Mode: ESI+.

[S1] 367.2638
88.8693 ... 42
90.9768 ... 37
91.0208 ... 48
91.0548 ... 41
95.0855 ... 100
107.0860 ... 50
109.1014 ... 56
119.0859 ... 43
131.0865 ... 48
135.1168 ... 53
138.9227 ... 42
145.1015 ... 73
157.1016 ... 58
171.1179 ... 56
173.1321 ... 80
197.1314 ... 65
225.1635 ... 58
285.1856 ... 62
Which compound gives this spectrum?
Best ion formula, uncertain: C25H35O2+. Another ion of the same compound would help confirm this. Elutes at 339 s.
Peaks: m/z 285.1856 C19H25O2+; m/z 225.1635 C17H21+; m/z 173.1321 C13H17+; m/z 171.1179 C13H15+; m/z 157.1016 C12H13+; m/z 145.1015 C11H13+; m/z 135.1168 C10H15+; m/z 131.0865 C10H11+; m/z 119.0859 C9H11+; m/z 109.1014 C8H13+; m/z 107.0860 C8H11+; m/z 95.0855 C7H11+; m/z 91.0548 C7H7+

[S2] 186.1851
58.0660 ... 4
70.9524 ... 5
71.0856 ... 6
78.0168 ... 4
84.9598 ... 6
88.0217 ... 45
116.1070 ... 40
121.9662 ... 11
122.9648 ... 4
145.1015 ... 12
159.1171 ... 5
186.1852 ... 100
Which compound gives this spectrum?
Composition C11H24NO+; not identified further. A better scan would help confirm this. Elutes at 342 s.

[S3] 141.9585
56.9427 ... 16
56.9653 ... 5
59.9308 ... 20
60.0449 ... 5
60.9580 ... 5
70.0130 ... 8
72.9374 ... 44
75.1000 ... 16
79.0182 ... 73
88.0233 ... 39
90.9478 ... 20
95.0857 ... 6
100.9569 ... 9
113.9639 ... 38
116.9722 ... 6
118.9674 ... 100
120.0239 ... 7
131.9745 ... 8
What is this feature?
Reads as inorganic or metal-containing ion. Elutes at 343 s.

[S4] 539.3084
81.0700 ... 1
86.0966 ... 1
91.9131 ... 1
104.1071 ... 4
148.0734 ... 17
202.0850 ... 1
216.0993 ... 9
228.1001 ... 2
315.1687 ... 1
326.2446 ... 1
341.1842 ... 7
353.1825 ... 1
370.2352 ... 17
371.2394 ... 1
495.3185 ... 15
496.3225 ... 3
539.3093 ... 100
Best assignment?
C29H44N2NaO6+; most likely C29H44N2O6 as [M+Na]+. No structure assigned. Elutes at 344 s.
Peaks: m/z 539.3093 precursor; m/z 495.3185 C28H44N2NaO4+; m/z 370.2352 C21H33NNaO3+; m/z 353.1825 C19H26N2NaO3+; m/z 341.1842 C18H26N2NaO3+; m/z 326.2446 C20H33NNaO+; m/z 315.1687 C16H24N2NaO3+; m/z 228.1001 C12H15NNaO2+; m/z 216.0993 C11H15NNaO2+; m/z 148.0734 C7H11NNaO+; m/z 104.1071 C5H14NO+; m/z 86.0966 C5H12N+

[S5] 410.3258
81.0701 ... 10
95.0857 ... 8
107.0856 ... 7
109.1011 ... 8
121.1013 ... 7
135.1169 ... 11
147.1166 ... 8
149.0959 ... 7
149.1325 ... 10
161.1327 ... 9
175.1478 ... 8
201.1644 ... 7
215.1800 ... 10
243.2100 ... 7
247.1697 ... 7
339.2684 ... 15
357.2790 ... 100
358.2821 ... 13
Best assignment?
[M+NH4]+ of C24H40O4; probably Deoxycholic acid, CC(CCC(=O)O)C1CCC2C3CCC4CC(O)CCC4(C)C3CC(O)C12C or a near isomer. Class: Steroids and steroid derivatives. Elutes at 345 s.
Chance of each structure for C24H40O4 [M+NH4]+: Deoxycholic acid, CC(CCC(=O)O)C1CCC2C3CCC4CC(O)CCC4(C)C3CC(O)C12C 0.36; Hyodeoxycholic acid, CC(CCC(=O)O)C1CCC2C3CC(O)C4CC(O)CCC4(C)C3CCC12C 0.08; ChenoDeoxyCholic acid, CC(CCC(=O)O)C1CCC2C3C(O)CC4CC(O)CCC4(C)C3CCC12C 0.08; CC(CCC(=O)O)C1CCC2C3CCC4CC(O)CCC4(C)C3C(O)CC12C 0.04; 11beta,12beta-Dihydroxy-5beta-cholan-24-oic Acid, CC(CCC(=O)O)C1CCC2C3CCC4CCCCC4(C)C3C(O)C(O)C12C 0.04; none of these 0.40
Peaks: m/z 357.2790 C24H37O2+; m/z 339.2684 C24H35O+; m/z 215.1800 C16H23+; m/z 201.1644 C15H21+; m/z 175.1478 C13H19+; m/z 161.1327 C12H17+; m/z 149.1325 C11H17+; m/z 149.0959 C10H13O+; m/z 147.1166 C11H15+; m/z 135.1169 C10H15+; m/z 121.1013 C9H13+; m/z 109.1011 C8H13+; m/z 107.0856 C8H11+; m/z 95.0857 C7H11+; m/z 81.0701 C6H9+

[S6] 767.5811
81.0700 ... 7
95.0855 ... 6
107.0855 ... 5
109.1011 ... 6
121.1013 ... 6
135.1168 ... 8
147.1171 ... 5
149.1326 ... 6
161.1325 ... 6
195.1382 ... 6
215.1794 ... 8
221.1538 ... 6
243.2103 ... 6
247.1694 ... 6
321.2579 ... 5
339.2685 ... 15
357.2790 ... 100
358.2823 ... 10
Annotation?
[M+H]+ of C48H78O7; a weak lead is CC(CCC(=O)OC1CCC2(C)C(CCC3C2CC(O)C2(C)C(C(C)CCC(=O)O)CCC32)C1)C1CCC2C3CCC4CC(O)CCC4(C)C3CC(O)C12C or something close to it. Class: Steroids and steroid derivatives. Elutes at 346 s.
Peaks: m/z 357.2790 C24H37O2+; m/z 339.2685 C24H35O+; m/z 321.2579 C24H33+; m/z 247.1694 C16H23O2+; m/z 243.2103 C18H27+; m/z 221.1538 C14H21O2+; m/z 215.1794 C16H23+; m/z 195.1382 C12H19O2+; m/z 161.1325 C12H17+; m/z 149.1326 C11H17+; m/z 147.1171 C11H15+; m/z 135.1168 C10H15+; m/z 121.1013 C9H13+; m/z 109.1011 C8H13+; m/z 107.0855 C8H11+; m/z 95.0855 C7H11+; m/z 81.0700 C6H9+

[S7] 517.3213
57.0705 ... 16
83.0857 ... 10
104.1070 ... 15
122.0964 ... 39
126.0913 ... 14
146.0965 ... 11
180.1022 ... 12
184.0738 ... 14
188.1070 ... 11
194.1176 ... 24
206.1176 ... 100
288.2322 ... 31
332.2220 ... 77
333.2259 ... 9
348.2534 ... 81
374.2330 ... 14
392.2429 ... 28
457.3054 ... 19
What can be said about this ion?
By mass alone: 146.0965 C10H12N+, 126.0913 C7H12NO+, 122.0964 C8H12N+, 104.1070 C5H14NO+, 83.0857 C6H11+, 57.0705 C4H9+. No formula scored well. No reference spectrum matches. Elutes at 346 s.

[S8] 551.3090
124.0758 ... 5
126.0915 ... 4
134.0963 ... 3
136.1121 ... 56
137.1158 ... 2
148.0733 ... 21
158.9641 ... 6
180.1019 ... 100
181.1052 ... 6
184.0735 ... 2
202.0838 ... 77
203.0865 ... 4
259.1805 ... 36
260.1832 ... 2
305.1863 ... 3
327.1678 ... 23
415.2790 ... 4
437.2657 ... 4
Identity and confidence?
By mass alone: 136.1121 C9H14N+, 124.0758 C7H10NO+. No formula scored well. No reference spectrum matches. Elutes at 347 s.

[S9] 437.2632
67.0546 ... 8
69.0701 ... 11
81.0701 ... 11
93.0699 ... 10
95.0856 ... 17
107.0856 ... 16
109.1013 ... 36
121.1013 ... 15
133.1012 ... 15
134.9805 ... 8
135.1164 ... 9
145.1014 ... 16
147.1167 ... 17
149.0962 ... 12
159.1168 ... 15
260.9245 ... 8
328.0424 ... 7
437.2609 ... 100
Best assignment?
By mass alone: 159.1168 C12H15+, 149.0962 C10H13O+, 147.1167 C11H15+, 145.1014 C11H13+, 135.1164 C10H15+, 133.1012 C10H13+, 121.1013 C9H13+, 109.1013 C8H13+, 107.0856 C8H11+, 95.0856 C7H11+, 93.0699 C7H9+, 81.0701 C6H9+, 69.0701 C5H9+, 67.0546 C5H7+. Tentative formulas, best first: C23H37N2O6+ 0.11. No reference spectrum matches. Elutes at 348 s.

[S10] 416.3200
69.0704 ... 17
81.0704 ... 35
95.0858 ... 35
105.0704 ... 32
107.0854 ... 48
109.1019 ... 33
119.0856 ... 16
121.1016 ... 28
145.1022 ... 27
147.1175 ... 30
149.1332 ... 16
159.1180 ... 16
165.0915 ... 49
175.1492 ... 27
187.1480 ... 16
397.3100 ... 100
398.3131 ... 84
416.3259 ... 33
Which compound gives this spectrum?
By mass alone: 165.0915 C10H13O2+, 149.1332 C11H17+, 147.1175 C11H15+, 121.1016 C9H13+, 119.0856 C9H11+, 109.1019 C8H13+, 107.0854 C8H11+, 105.0704 C8H9+, 95.0858 C7H11+, 81.0704 C6H9+, 69.0704 C5H9+. No formula scored well. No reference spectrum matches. Elutes at 350 s.

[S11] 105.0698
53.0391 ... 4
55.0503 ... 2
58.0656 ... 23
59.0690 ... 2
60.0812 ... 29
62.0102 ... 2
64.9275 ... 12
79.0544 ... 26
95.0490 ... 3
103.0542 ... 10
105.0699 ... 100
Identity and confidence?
Composition C8H9+; not identified further. Elutes at 351 s.

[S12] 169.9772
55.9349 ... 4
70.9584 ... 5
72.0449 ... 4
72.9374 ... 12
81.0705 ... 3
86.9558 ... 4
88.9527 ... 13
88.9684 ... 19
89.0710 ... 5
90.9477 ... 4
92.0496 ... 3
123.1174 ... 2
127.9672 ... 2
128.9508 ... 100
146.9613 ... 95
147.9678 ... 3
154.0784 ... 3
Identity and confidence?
Reads as inorganic or metal-containing ion. Elutes at 353 s.

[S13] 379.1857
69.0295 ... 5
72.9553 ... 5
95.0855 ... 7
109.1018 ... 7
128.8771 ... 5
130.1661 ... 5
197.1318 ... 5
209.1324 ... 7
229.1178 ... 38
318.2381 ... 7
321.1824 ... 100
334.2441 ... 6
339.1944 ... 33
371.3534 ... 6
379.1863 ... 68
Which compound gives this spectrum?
By mass alone: 109.1018 C8H13+, 95.0855 C7H11+. No formula scored well. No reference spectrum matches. Elutes at 353 s.

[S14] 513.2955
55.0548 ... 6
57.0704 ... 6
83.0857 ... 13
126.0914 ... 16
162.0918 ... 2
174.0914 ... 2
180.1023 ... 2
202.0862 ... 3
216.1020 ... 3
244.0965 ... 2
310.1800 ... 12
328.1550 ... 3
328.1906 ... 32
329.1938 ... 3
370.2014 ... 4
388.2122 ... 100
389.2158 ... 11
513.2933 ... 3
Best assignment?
C29H41N2O6+; most likely C29H40N2O6 as [M+H]+. No structure assigned. Elutes at 354 s.
Peaks: m/z 513.2933 precursor; m/z 388.2122 C22H30NO5+; m/z 370.2014 C22H28NO4+; m/z 328.1906 C20H26NO3+; m/z 310.1800 C20H24NO2+; m/z 126.0914 C7H12NO+; m/z 83.0857 C6H11+; m/z 57.0704 C4H9+; m/z 55.0548 C4H7+

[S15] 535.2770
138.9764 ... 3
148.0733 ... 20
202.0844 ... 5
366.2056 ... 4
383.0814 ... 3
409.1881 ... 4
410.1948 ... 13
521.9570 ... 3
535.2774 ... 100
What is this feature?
C29H40N2NaO6+; most likely C29H40N2O6 as [M+Na]+. No structure assigned. Another ion of the same compound would help confirm this. Elutes at 355 s.
Peaks: m/z 535.2774 precursor; m/z 409.1881 C24H27NO5+•; m/z 202.0844 C10H13NNaO2+; m/z 148.0733 C7H11NNaO+

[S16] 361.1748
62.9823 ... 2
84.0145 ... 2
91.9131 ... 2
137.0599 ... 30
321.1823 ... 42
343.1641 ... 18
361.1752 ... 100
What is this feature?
Neutral losses: H2O to 343.1641. Tentative formulas, best first: C19H25N2O5+ 0.80; C15H31NaO6P+ 0.13. The first would be C19H24N2O5 as [M+H]+. Assuming C19H25N2O5+: peaks explained: 343.1641 C19H23N2O4+, 137.0599 C8H9O2+. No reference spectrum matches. Elutes at 356 s.

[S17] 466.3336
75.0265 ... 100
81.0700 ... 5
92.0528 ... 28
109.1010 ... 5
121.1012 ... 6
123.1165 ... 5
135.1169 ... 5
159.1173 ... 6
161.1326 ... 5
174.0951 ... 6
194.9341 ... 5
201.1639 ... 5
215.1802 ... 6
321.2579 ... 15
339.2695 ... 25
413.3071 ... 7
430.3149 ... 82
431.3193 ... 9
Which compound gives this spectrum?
[M+H]+ of C27H47NO3S; a weak lead is CSCCNC(=O)CCC(C)C1CCC2C3CCC4CC(O)CCC4(C)C3CC(O)C12C or something close to it. Class: Steroids and steroid derivatives. Elutes at 357 s.
Chance of each structure for C27H47NO3S [M+H]+: CSCCNC(=O)CCC(C)C1CCC2C3CCC4CC(O)CCC4(C)C3CC(O)C12C 0.30; CSCCNC(=O)CCC(C)C1CCC2C3C(O)CC4CC(O)CCC4(C)C3CCC12C 0.19; none of these 0.51
Peaks: m/z 430.3149 C27H44NOS+; m/z 413.3071 C24H45O3S+; m/z 339.2695 C24H35O+; m/z 321.2579 C24H33+; m/z 215.1802 C16H23+; m/z 201.1639 C15H21+; m/z 174.0951 C8H16NOS+; m/z 161.1326 C12H17+; m/z 159.1173 C12H15+; m/z 135.1169 C10H15+; m/z 123.1165 C9H15+; m/z 121.1012 C9H13+; m/z 109.1010 C8H13+; m/z 92.0528 C3H10NS+; m/z 81.0700 C6H9+; m/z 75.0265 C3H7S+

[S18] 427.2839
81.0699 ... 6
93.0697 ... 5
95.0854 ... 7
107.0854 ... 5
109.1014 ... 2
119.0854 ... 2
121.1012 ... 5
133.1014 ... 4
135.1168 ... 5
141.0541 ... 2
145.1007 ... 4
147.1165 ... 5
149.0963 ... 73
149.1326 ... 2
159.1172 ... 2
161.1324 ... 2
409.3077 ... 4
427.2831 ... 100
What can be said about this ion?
Best ion formula, uncertain: C27H39O4+. Elutes at 358 s.
Peaks: m/z 427.2831 precursor; m/z 149.0963 C10H13O+; m/z 147.1165 C11H15+; m/z 145.1007 C11H13+; m/z 135.1168 C10H15+; m/z 133.1014 C10H13+; m/z 121.1012 C9H13+; m/z 107.0854 C8H11+; m/z 95.0854 C7H11+; m/z 93.0697 C7H9+; m/z 81.0699 C6H9+

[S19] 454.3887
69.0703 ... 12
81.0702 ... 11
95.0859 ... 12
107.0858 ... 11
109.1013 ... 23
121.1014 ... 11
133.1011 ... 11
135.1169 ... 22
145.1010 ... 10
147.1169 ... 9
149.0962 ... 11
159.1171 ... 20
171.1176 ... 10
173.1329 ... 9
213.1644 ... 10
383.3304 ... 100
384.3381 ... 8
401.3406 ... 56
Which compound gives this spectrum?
[M+NH4]+ of C27H48O4; probably 5beta-cholestane-3alpha,7alpha,12alpha,26-tetrol, CC(CO)CCCC(C)C1CCC2C3C(O)CC4CC(O)CCC4(C)C3CC(O)C12C or a near isomer. Class: Steroids and steroid derivatives. Elutes at 359 s.
Chance of each structure for C27H48O4 [M+NH4]+: 5beta-cholestane-3alpha,7alpha,12alpha,26-tetrol, CC(CO)CCCC(C)C1CCC2C3C(O)CC4CC(O)CCC4(C)C3CC(O)C12C 0.40; 5beta-Cholestane-3alpha,7alpha,12alpha,23-tetrol, CC(C)CC(O)CC(C)C1CCC2C3C(O)CC4CC(O)CCC4(C)C3CC(O)C12C 0.05; Cholestane-3,7,12,25-tetrol, CC(CCCC(C)(C)O)C1CCC2C3C(O)CC4CC(O)CCC4(C)C3CC(O)C12C 0.04; 5alpha-Cholestane-3alpha,7alpha,16alpha,26-tetrol, CC(CO)CCCC(C)C1C(O)CC2C3C(O)CC4CC(O)CCC4(C)C3CCC21C 0.04; 5beta-cholestane-3alpha,7alpha,12alpha,24-tetrol, CC(C)C(O)CCC(C)C1CCC2C3C(O)CC4CC(O)CCC4(C)C3CC(O)C12C 0.03; none of these 0.44
Peaks: m/z 401.3406 C27H45O2+; m/z 383.3304 C27H43O+; m/z 213.1644 C16H21+; m/z 173.1329 C13H17+; m/z 171.1176 C13H15+; m/z 159.1171 C12H15+; m/z 149.0962 C10H13O+; m/z 147.1169 C11H15+; m/z 145.1010 C11H13+; m/z 135.1169 C10H15+; m/z 133.1011 C10H13+; m/z 121.1014 C9H13+; m/z 109.1013 C8H13+; m/z 107.0858 C8H11+; m/z 95.0859 C7H11+; m/z 81.0702 C6H9+; m/z 69.0703 C5H9+

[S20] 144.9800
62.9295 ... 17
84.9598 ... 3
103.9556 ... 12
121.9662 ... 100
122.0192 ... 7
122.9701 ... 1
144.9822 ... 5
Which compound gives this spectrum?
Reads as inorganic or metal-containing ion. Elutes at 360 s.

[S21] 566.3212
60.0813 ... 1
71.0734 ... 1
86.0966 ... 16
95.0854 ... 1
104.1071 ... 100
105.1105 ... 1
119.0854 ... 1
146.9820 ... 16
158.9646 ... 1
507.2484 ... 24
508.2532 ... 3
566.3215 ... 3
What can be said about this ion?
A weak lead: LPC 20:4, C28H50NO7P, [M+Na]+. Elutes at 362 s.
Peaks: m/z 566.3215 precursor; m/z 507.2484 C25H41NaO7P+; m/z 146.9820 C2H5NaO4P+; m/z 104.1071 C5H14NO+; m/z 86.0966 C5H12N+

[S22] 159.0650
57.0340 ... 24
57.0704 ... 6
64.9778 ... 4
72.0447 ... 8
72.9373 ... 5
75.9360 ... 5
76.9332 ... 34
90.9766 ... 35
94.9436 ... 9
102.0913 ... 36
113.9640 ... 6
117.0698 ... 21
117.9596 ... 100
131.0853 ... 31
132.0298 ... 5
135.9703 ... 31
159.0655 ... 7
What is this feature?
Reads as inorganic or metal-containing ion. A better scan would help confirm this. Elutes at 363 s.

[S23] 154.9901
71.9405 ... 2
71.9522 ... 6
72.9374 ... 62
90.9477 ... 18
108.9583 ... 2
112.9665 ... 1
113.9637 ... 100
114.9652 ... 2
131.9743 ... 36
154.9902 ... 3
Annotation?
Reads as inorganic or metal-containing ion. Elutes at 365 s.

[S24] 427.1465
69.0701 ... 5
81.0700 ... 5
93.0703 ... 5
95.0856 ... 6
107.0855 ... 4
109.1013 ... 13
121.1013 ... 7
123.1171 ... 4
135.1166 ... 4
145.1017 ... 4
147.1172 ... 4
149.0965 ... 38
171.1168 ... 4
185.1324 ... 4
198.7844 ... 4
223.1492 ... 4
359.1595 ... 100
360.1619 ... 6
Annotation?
By mass alone: 149.0965 C10H13O+, 121.1013 C9H13+, 109.1013 C8H13+, 95.0856 C7H11+, 81.0700 C6H9+. No formula scored well. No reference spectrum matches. Elutes at 366 s.

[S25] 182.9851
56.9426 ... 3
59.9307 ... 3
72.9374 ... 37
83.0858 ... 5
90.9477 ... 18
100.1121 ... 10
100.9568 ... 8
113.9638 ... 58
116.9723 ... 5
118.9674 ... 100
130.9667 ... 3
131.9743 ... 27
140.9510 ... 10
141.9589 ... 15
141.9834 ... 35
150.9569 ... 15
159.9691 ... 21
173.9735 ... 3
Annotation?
Reads as inorganic or metal-containing ion. Elutes at 368 s.

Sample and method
Sample origin: Rattus norvegicus
MS platform: Q Exactive
Preparation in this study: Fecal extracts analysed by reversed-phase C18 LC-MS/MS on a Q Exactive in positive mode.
Setting: chronic disruption of rhythms
Treatment: control diet
Material: feces
Dataset: ONR Primary - Rat - fecal
Keywords: ONR, Stool, metabolomics, sleep, GNPS
Repository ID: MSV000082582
